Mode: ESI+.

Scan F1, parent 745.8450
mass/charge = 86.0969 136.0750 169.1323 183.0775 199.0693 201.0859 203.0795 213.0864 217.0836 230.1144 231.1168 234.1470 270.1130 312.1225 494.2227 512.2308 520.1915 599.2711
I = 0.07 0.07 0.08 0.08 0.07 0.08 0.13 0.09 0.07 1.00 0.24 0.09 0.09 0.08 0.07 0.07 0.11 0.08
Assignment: By mass alone: 86.0969 C5H12N+. RT = 114 s

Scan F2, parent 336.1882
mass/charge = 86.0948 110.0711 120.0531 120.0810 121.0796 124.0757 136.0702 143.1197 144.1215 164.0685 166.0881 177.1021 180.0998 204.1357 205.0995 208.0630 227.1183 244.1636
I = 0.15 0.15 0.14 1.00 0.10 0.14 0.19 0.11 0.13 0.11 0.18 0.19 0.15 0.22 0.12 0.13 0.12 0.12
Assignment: By mass alone: 124.0757 C7H10NO+, 120.0810 C8H10N+, 110.0711 C5H8N3+. RT = 122 s

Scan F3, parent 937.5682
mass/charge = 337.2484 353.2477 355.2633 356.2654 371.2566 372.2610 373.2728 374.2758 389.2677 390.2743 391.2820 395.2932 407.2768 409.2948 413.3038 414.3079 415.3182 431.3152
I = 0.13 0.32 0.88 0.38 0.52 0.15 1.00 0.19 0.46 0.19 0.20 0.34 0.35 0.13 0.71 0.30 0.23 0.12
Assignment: Not annotated. RT = 155 s

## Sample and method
Source: Mus musculus
MS platform: impact
Genotype: ApoE knockout
Material: feces
Dataset: ApoE-Knockout Mice Hypoxia Antibiotics
Repository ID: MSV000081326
